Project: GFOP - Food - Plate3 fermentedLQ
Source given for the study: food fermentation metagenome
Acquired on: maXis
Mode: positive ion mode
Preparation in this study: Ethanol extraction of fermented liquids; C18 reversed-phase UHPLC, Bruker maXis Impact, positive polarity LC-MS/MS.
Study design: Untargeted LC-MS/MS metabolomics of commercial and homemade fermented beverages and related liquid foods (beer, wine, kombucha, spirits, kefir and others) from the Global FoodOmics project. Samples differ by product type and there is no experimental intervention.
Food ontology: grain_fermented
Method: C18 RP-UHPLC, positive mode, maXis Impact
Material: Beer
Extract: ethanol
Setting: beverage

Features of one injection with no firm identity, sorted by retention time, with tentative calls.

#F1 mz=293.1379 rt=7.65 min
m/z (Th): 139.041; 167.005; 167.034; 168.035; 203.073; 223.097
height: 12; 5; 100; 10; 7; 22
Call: Tentative formulas, best first: C16H21O5+ (score 0.19, explains 56%). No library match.

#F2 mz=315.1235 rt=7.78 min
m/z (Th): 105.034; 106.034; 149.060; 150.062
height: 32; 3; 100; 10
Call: Likely Diethylene glycol dibenzoate, O=C(OCCOCCOC(=O)c1ccccc1)c1ccccc1 (C18H18O5, [M+H]+). Confidence 0.84.
Peak formulas, by exact mass: 149.060 C9H9O2+ (*CCOC(=O)c1ccccc1); 105.034 C7H5O+ benzoyl
Structure candidates for C18H18O5 [M+H]+, most likely first: 84% Diethylene glycol dibenzoate, O=C(OCCOCCOC(=O)c1ccccc1)c1ccccc1; 16% none of these

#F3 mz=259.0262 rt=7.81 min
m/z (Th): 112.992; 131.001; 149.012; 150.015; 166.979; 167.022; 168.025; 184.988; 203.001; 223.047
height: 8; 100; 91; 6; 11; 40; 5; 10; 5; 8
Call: Reads as metal adduct ion. Confidence 0.82.

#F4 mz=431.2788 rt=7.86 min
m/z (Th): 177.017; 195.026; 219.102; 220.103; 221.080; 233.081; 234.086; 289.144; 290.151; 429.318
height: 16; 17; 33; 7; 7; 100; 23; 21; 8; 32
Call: C26H39O5+; most likely C26H38O5 as [M+H]+. No structure assigned. This scan alone may not settle the call. Confidence 0.77.
Peak formulas, by exact mass: 289.144 C17H21O4+; 233.081 C13H13O4+; 221.080 C12H13O4+; 219.102 C13H15O3+
Structure candidates for C26H38O5 [M+H]+, most likely first: 22% Lupulone C, CC(C)=CCC1(CC=C(C)C)C(=O)C(C(=O)CC(C)C)=C2OC(C(C)(C)O)CC2=C1O; 5% CCC(C)C(=O)C1=C(O)C(CC=C(C)C)=C2OC(C(C)(C)O)CC2(CC=C(C)C)C1=O (in silico); 4% CCC(C)C(=O)C1=C2OC(C(C)(C)O)CC2=C(O)C(CC=C(C)C)(CC=C(C)C)C1=O; 69% none of these

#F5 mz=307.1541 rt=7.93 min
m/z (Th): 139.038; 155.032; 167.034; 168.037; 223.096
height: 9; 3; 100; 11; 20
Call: Best ion formula, uncertain: C17H23O5+. Confidence 0.51.
Peak formulas, by exact mass: 223.096 C12H15O4+ (C5H8O lost); 167.034 C8H7O4+

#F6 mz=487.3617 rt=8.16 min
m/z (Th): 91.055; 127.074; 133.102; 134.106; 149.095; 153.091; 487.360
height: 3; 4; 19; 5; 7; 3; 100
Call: C25H52NaO7+; most likely C25H52O7 as [M+Na]+. No structure assigned. Another ion of the same compound would help confirm this. Confidence 0.71.
Peak formulas, by exact mass: 487.360 C25H52NaO7+ precursor; 153.091 C9H13O2+; 149.095 C10H13O+; 133.102 C10H13+

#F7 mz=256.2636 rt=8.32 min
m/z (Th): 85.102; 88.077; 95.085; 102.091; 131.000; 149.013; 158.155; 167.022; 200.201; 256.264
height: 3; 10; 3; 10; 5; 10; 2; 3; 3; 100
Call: C16H34NO+; most likely C16H33NO as [M+H]+. No structure assigned.

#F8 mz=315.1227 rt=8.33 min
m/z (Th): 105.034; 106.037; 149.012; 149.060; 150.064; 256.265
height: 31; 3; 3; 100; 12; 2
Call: Likely Diethylene glycol dibenzoate, O=C(OCCOCCOC(=O)c1ccccc1)c1ccccc1 (C18H18O5, [M+H]+). Confidence 0.84.
Peak formulas, by exact mass: 149.060 C9H9O2+ (*CCOC(=O)c1ccccc1); 105.034 C7H5O+ benzoyl
Structure candidates for C18H18O5 [M+H]+, most likely first: 84% Diethylene glycol dibenzoate, O=C(OCCOCCOC(=O)c1ccccc1)c1ccccc1; 16% none of these

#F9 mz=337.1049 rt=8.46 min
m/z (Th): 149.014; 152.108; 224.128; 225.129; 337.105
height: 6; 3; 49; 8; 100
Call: The ion is C18H18NaO5+. Another ion of the same compound would help confirm this.

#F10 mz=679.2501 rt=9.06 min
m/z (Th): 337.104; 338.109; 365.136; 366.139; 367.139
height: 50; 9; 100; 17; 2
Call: Tentative formulas, best first: C27H43N4O14S+ (score 0.52, explains 100%). If right, neutral C27H42N4O14S, [M+H]+. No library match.

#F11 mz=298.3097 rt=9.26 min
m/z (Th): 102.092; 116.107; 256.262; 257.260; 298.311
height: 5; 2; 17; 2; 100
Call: The ion is C19H40NO+. This scan alone may not settle the call.

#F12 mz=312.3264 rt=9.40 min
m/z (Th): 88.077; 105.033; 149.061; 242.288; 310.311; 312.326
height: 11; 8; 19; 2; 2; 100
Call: The ion is C20H42NO+. This scan alone may not settle the call.

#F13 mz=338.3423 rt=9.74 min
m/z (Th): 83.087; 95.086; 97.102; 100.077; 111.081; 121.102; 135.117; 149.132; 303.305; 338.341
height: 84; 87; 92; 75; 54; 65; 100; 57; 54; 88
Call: C22H44NO+; most likely C22H43NO as [M+H]+. No structure assigned. Likely class: Fatty Acyls. Confidence 0.96.
Peak formulas, by exact mass: 338.341 C22H44NO+ precursor; 303.305 C22H39+ (H2O + NH3 lost); 149.132 C11H17+; 135.117 C10H15+; 121.102 C9H13+; 111.081 C7H11O+; 97.102 C7H13+; 95.086 C7H11+

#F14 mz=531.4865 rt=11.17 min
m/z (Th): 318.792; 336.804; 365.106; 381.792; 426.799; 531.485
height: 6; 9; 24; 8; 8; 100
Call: The ion is C32H64N2NaO2+. Another ion of the same compound would help confirm this.

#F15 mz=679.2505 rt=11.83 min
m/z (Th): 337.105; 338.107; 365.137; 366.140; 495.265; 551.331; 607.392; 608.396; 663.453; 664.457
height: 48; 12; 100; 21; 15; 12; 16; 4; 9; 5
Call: Tentative formulas, best first: C36H43N2O7S2+ (score 0.10, explains 65%). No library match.
